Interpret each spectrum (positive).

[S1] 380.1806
70.065	9	C4H8N+
72.081	47	C4H10N+
84.081	13	C5H10N+
86.097	11	C5H12N+
111.920	8
120.081	100	C8H10N+
125.142	7
129.103	9	C6H13N2O+
157.122	9	C9H17O2+
164.107	8	C10H14NO+
200.128	8	C10H18NO3+
219.149	42	C13H19N2O+
247.145	9	C14H19N2O2+
ID: [M+H]+ of C18H25N3O6; a weak lead is Val-Phe-Asp, CC(C)C(N)C(=O)NC(Cc1ccccc1)C(=O)NC(CC(=O)O)C(=O)O or something close to it. Likely class: Polypeptides. Confidence 0.62. Eluted at 1.1 min.
Possible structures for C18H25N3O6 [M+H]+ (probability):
  Val-Phe-Asp, CC(C)C(N)C(=O)NC(Cc1ccccc1)C(=O)NC(CC(=O)O)C(=O)O, p=0.62
  none of these, p=0.38

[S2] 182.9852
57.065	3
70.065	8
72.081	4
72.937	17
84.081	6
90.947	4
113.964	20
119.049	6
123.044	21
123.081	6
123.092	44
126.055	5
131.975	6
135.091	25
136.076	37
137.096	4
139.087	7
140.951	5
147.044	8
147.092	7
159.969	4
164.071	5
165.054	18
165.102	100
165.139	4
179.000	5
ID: Reads as inorganic or metal-containing ion. A better scan would help confirm this. Confidence 0.78. Eluted at 1.1 min.

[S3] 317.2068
70.066	16	C4H8N+
72.081	34	C4H10N+
73.084	2
82.065	4	C5H8N+
84.081	100	C5H10N+
86.096	10	C5H12N+
98.096	22	C6H12N+
120.896	2
128.071	60	C6H10NO2+
129.102	5	C6H13N2O+
130.086	43	C6H12NO2+
142.087	20	C7H12NO2+
147.113	4	C6H15N2O2+
155.137	2
156.940	3
203.102	26	C8H15N2O4+
228.159	41	C12H22NO3+ (C3H7NO2 lost)
229.163	4
245.186	3
299.232	15
300.235	3
317.208	19	precursor
ID: Likely formula C15H28N2O5 ([M+H]+, ion C15H29N2O5+). Likely class: Carboxylic acids and derivatives. Confidence 0.85. Eluted at 1.1 min.

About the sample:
Organism or sample type: Mus musculus
Acquired on: Q Exactive
Preparation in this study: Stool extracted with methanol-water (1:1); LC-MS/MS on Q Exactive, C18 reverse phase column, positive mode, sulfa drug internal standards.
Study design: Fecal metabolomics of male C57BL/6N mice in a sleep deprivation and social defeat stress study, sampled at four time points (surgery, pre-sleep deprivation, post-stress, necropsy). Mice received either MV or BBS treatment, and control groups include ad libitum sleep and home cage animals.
This injection: sleep: sleep deprivation; treatment: MV; time: post stress; latitude and longitude as deposited: 42.06 N, 87.67 W; method: C18 reverse phase, positive mode, Q Exactive; strain: C57BL/6N; material: stool; extract: methanol-water (1:1)
Project: ONR Primary - Stool
Repository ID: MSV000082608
